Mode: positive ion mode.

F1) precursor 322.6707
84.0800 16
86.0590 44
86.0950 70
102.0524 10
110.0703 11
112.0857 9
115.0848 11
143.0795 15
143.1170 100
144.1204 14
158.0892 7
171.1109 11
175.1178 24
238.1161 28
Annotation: By mass alone: 86.0950 C5H12N+, 86.0590 C4H8NO+, 84.0800 C5H10N+. Commonly read as 86.0950 (leucine or isoleucine immonium), 84.0800 (lysine or pipecolate immonium), though other structures fit. No confident formula. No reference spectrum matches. Retention time: 0.6 min.

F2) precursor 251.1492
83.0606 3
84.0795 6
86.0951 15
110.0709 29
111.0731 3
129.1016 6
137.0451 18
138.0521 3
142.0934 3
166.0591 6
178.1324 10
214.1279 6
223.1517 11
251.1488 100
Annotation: C12H19N4O2+; most likely C12H18N4O2 as [M+H]+. No structure assigned. Likely class: Carboxylic acids and derivatives. Retention time: 0.6 min.
Annotated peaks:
  83.0606: C4H7N2+
  84.0795: C5H10N+
  86.0951: C5H12N+
  110.0709: C5H8N3+
  129.1016: C6H13N2O+
  137.0451: C5H5N4O+
  138.0521: C5H6N4O+•
  178.1324: C10H16N3+ loss of C2H3NO2
  251.1488: C12H19N4O2+ (precursor)
Ranked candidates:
  0.19 Cyclo(histidyl-leucyl), CC(C)CC1NC(=O)C(Cc2cnc[nH]2)NC1=O as [M+H]+
  0.08 Histidinyl-Leucine, CC(C)CC(NC(=O)C(N)Cc1c[nH]cn1)C(=O)O as [M+H-H2O]+
  0.73 none of these

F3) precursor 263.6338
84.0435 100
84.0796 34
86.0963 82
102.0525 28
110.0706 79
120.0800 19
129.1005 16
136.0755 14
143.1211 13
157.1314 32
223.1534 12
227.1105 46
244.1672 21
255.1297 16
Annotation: No confident formula. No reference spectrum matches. Retention time: 0.6 min.

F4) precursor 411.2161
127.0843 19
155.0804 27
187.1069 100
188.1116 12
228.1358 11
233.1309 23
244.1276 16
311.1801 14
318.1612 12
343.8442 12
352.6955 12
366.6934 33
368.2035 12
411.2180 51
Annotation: No confident formula. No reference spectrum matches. Retention time: 0.6 min.

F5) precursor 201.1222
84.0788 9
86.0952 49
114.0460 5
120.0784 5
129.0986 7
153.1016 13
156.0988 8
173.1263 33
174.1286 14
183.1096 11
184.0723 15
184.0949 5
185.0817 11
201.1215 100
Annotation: Ion formula C9H17N2O3+; adduct and structure open. This scan alone may not settle the call. Retention time: 0.6 min.

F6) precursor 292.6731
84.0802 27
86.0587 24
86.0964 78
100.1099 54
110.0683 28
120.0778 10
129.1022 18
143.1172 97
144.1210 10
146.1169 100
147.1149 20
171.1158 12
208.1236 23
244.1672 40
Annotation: By mass alone: 86.0964 C5H12N+, 86.0587 C4H8NO+, 84.0802 C5H10N+. Commonly read as 86.0964 (leucine or isoleucine immonium), 84.0802 (lysine or pipecolate immonium), though other structures fit. No confident formula. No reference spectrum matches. Retention time: 0.6 min.

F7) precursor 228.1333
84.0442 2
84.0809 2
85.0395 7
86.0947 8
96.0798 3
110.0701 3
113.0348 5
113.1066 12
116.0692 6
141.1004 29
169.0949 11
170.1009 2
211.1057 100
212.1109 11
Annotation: C10H18N3O3+; most likely C10H17N3O3 as [M+H]+. No structure assigned. Likely class: Carboxylic acids and derivatives. Retention time: 0.7 min.
Annotated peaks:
  85.0395: C3H5N2O+
  113.0348: C4H5N2O2+
  113.1066: C6H13N2+
  116.0692: C5H10NO2+
  211.1057: C10H15N2O3+ loss of NH3
Ranked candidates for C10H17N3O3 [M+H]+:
  0.39 Cordycedipeptide A, CCC(C)C1NC(=O)C(CC(N)=O)NC1=O
  0.20 CC(C)CC1NC(=O)C(CC(N)=O)NC1=O
  0.41 none of these

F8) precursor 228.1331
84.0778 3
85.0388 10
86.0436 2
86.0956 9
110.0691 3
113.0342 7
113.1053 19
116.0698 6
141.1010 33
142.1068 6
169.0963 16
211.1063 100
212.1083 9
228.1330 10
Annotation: C10H18N3O3+; most likely C10H17N3O3 as [M+H]+. No structure assigned. Likely class: Carboxylic acids and derivatives. Retention time: 0.7 min.
Annotated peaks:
  85.0388: C3H5N2O+
  86.0956: C5H12N+
  113.0342: C4H5N2O2+
  116.0698: C5H10NO2+
  141.1010: C7H13N2O+ loss of C3H5NO2
  169.0963: C8H13N2O2+ loss of C2H5NO
  211.1063: C10H15N2O3+ loss of NH3
  228.1330: C10H18N3O3+ (precursor)
Ranked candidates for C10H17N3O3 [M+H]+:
  0.39 Cordycedipeptide A, CCC(C)C1NC(=O)C(CC(N)=O)NC1=O
  0.20 CC(C)CC1NC(=O)C(CC(N)=O)NC1=O
  0.41 none of these

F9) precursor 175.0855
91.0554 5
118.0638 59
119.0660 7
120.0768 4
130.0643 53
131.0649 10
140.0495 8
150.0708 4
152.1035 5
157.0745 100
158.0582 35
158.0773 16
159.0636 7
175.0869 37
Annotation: C10H11N2O+; most likely C10H10N2O as [M+H]+. No structure assigned. This scan alone may not settle the call. Retention time: 0.7 min.
Annotated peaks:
  118.0638: C8H8N+ loss of C2H3NO
  130.0643: C9H8N+ loss of CH3NO
  140.0495: C10H6N+ loss of H2O + NH3
  157.0745: C10H9N2+ loss of H2O
  175.0869: C10H11N2O+ (precursor)
Ranked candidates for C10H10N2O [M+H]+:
  0.31 2-amino-1-(1H-indol-3-yl)ethanone, NCC(=O)c1c[nH]c2ccccc12
  0.69 none of these

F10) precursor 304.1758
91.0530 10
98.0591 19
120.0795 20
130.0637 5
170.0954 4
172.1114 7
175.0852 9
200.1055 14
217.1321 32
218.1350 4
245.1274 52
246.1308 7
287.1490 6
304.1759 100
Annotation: [M+H]+ of C15H21N5O2; probably N=C(N)NCCCC1NC(=O)C(Cc2ccccc2)NC1=O or a near isomer. Likely class: Carboxylic acids and derivatives. Retention time: 0.7 min.
Annotated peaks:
  91.0530: C7H7+
  98.0591: C5H8NO+
  130.0637: C9H8N+
  170.0954: C12H12N+
  172.1114: C12H14N+
  175.0852: C10H11N2O+
  200.1055: C13H14NO+
  217.1321: C13H17N2O+ loss of C2H5N3O
  245.1274: C14H17N2O2+ loss of CH5N3
  287.1490: C15H19N4O2+ loss of NH3
  304.1759: C15H22N5O2+ (precursor)
Ranked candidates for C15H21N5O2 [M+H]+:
  0.78 N=C(N)NCCCC1NC(=O)C(Cc2ccccc2)NC1=O
  0.22 none of these

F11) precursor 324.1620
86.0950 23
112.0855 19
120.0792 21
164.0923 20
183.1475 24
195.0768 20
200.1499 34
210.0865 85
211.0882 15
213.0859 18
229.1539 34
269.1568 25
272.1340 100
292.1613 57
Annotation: Best ion formula, uncertain: C20H22NO3+. This scan alone may not settle the call. Some main peaks are unassigned, so the spectrum may be mixed. Retention time: 0.8 min.

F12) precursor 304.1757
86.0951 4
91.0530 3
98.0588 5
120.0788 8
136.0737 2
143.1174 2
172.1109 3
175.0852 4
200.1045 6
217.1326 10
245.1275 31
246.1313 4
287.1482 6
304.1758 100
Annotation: [M+H]+ of C15H21N5O2; probably N=C(N)NCCCC1NC(=O)C(Cc2ccccc2)NC1=O or a near isomer. Likely class: Carboxylic acids and derivatives. Retention time: 0.8 min.
Annotated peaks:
  86.0951: C5H12N+
  91.0530: C7H7+
  98.0588: C5H8NO+
  143.1174: C7H15N2O+
  172.1109: C12H14N+
  175.0852: C10H11N2O+
  200.1045: C11H12N4+•
  217.1326: C13H17N2O+ loss of C2H5N3O
  245.1275: C14H17N2O2+ loss of CH5N3
  287.1482: C15H19N4O2+ loss of NH3
  304.1758: C15H22N5O2+ (precursor)
Ranked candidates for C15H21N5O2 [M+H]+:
  0.74 N=C(N)NCCCC1NC(=O)C(Cc2ccccc2)NC1=O
  0.26 none of these

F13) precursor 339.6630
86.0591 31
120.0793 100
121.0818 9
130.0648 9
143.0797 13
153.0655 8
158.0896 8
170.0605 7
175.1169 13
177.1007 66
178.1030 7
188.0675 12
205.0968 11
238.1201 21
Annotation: By mass alone: 130.0648 C9H8N+, 86.0591 C4H8NO+. No confident formula. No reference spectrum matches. Retention time: 0.8 min.

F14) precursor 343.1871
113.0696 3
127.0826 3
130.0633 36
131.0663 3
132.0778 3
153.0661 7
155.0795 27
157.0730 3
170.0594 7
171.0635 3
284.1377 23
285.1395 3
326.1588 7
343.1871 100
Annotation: Ion formula C17H23N6O2+; adduct and structure open. Likely class: Indoles and derivatives. Retention time: 0.8 min.
Annotated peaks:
  153.0661: C7H9N2O2+
  155.0795: C5H9N5O+•
  170.0594: C11H8NO+
  284.1377: C16H18N3O2+ loss of CH5N3
  326.1588: C17H20N5O2+ loss of NH3
  343.1871: C17H23N6O2+ (precursor)

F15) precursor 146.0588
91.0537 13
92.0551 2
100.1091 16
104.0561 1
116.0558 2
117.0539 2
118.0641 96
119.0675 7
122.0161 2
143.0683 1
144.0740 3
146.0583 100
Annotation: Best ion formula, uncertain: C9H8NO+. Likely class: Indoles and derivatives. This scan alone may not settle the call. Retention time: 0.8 min.
Annotated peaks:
  91.0537: C7H7+ loss of C2HNO
  118.0641: C8H8N+ loss of CO
  146.0583: C9H8NO+ (precursor)

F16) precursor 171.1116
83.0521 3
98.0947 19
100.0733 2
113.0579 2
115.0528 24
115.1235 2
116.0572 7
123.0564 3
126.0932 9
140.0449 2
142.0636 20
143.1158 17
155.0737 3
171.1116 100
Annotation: Ion formula C8H15N2O2+; adduct and structure open. This scan alone may not settle the call. Retention time: 0.8 min.

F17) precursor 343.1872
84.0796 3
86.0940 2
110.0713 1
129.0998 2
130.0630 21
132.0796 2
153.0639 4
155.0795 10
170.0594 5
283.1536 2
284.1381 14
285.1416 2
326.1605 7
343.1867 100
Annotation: Ion formula C17H23N6O2+; adduct and structure open. Likely class: Indoles and derivatives. Retention time: 0.8 min.
Annotated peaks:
  84.0796: C5H10N+
  110.0713: C5H8N3+
  132.0796: C9H10N+
  153.0639: C5H7N5O+•
  155.0795: C5H9N5O+•
  170.0594: C11H8NO+
  283.1536: C16H19N4O+ loss of CH4N2O
  284.1381: C16H18N3O2+ loss of CH5N3
  326.1605: C17H20N5O2+ loss of NH3
  343.1867: C17H23N6O2+ (precursor)

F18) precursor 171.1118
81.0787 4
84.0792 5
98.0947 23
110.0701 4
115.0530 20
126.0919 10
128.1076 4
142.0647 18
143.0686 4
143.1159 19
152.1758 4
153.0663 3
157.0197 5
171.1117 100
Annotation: Ion formula C8H15N2O2+; adduct and structure open. This scan alone may not settle the call. Retention time: 0.8 min.

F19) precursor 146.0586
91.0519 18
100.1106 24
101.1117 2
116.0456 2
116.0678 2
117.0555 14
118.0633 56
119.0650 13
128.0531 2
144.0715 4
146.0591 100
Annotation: Neutral losses: CO to 118.0633. No confident formula. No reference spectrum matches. Retention time: 0.8 min.

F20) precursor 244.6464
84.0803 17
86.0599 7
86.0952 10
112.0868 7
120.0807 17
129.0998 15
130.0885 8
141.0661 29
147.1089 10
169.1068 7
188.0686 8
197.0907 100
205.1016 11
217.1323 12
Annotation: No confident formula. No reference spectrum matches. Retention time: 0.8 min.

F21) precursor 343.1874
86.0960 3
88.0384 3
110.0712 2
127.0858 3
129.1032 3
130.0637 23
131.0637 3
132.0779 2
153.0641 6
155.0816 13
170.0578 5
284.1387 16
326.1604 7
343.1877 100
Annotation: [M+H]+ of C17H22N6O2; a weak lead is NC(N)=NCCCC1NC(=O)C(Cc2c[nH]c3ccccc23)NC1=O or something close to it. Likely class: Indoles and derivatives. Retention time: 0.9 min.
Annotated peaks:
  86.0960: C5H12N+
  88.0384: C3H6NO2+
  110.0712: C5H8N3+
  127.0858: C6H11N2O+
  130.0637: C9H8N+
  153.0641: C5H7N5O+•
  155.0816: C7H11N2O2+
  170.0578: C9H6N4+•
  284.1387: C16H18N3O2+ loss of CH5N3
  326.1604: C17H20N5O2+ loss of NH3
  343.1877: C17H23N6O2+ (precursor)
Ranked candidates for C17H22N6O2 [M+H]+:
  0.51 NC(N)=NCCCC1NC(=O)C(Cc2c[nH]c3ccccc23)NC1=O
  0.49 none of these

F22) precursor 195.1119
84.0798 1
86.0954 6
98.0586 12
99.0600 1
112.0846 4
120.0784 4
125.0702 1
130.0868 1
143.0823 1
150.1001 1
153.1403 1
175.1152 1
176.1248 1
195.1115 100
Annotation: Best ion formula, uncertain: C10H15N2O2+. Retention time: 0.9 min.
Annotated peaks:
  84.0798: C5H10N+
  86.0954: C5H12N+
  98.0586: C5H8NO+ loss of C5H7NO
  125.0702: C6H9N2O+ loss of C4H6O
  130.0868: C6H12NO2+ loss of C4H3N
  143.0823: C6H11N2O2+ loss of C4H4
  195.1115: C10H15N2O2+ (precursor)

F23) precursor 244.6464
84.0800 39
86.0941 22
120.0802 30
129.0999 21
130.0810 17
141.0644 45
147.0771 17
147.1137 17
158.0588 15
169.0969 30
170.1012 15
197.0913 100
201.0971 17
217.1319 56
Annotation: No confident formula. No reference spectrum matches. Retention time: 0.9 min.

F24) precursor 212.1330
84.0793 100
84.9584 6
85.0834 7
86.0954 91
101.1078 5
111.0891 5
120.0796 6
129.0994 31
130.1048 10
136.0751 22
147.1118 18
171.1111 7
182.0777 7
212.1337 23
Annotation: No confident formula. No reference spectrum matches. Retention time: 0.9 min.

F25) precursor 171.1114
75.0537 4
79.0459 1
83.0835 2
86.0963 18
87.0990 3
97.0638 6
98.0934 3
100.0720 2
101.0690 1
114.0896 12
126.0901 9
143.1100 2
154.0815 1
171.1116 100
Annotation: C8H15N2O2+; most likely C8H14N2O2 as [M+H]+. No structure assigned. Likely class: Carboxylic acids and derivatives. This scan alone may not settle the call. Retention time: 0.9 min.
Annotated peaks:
  86.0963: C5H12N+ loss of C3H3NO2
  97.0638: C6H9O+ loss of C2H6N2O
  126.0901: C7H12NO+ loss of CH3NO
  171.1116: C8H15N2O2+ (precursor)
Ranked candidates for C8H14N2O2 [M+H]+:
  0.16 CCC(C)C1NC(=O)CNC1=O
  0.07 3-(2-methylpropyl)piperazine-2,5-dione, CC(C)CC1NC(=O)CNC1=O
  0.04 3,3-diethylpiperazine-2,5-dione, CCC1(CC)NC(=O)CNC1=O
  0.73 none of these

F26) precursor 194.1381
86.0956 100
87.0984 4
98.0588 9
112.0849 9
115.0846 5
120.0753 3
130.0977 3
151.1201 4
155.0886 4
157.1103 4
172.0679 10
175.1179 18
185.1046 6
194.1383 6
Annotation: C8H20NO4+; most likely C8H19NO4 as [M+H]+. No structure assigned. This scan alone may not settle the call. Retention time: 0.9 min.
Annotated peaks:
  86.0956: C5H12N+
  98.0588: C5H8NO+ loss of C3H12O3
  194.1383: C8H20NO4+ (precursor)

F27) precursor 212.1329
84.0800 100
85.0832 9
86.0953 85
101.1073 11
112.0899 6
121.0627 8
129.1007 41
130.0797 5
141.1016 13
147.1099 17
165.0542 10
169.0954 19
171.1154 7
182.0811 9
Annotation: No confident formula. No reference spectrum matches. Retention time: 0.9 min.

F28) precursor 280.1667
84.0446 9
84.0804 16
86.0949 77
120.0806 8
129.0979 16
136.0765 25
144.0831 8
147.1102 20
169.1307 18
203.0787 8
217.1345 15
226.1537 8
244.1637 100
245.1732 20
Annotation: By mass alone: 136.0765 C8H10NO+, 84.0804 C5H10N+, 84.0446 C4H6NO+. Commonly read as 136.0765 (tyrosine immonium), 84.0804 (lysine or pipecolate immonium), though other structures fit. No confident formula. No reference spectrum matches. Retention time: 0.9 min.

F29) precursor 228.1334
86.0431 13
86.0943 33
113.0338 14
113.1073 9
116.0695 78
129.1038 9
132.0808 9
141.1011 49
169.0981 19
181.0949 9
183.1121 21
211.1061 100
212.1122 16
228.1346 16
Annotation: Ion formula C10H18N3O3+; adduct and structure open. Likely class: Carboxylic acids and derivatives. This scan alone may not settle the call. Retention time: 0.9 min.
Annotated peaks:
  113.0338: C4H5N2O2+
  113.1073: C6H13N2+
  116.0695: C5H10NO2+
  132.0808: C9H10N+ loss of CH8N2O3
  141.1011: C7H13N2O+ loss of C3H5NO2
  183.1121: C9H15N2O2+ loss of CH3NO
  211.1061: C10H15N2O3+ loss of NH3
  228.1346: C10H18N3O3+ (precursor)
Ranked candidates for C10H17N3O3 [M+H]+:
  0.16 CC(C)CC1NC(=O)C(CC(N)=O)NC1=O
  0.13 Cordycedipeptide A, CCC(C)C1NC(=O)C(CC(N)=O)NC1=O
  0.71 none of these

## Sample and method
Species named by the depositors: Homo sapiens
Instrument: maXis
Method: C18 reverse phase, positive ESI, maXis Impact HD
Setting: anaerobic
Material: culture supernatant
Medium: brain heart infusion broth
Extract: SPE, 100% methanol elution
Strain: Megasphaera sp. DNF00912
Title: HMP cultures full set
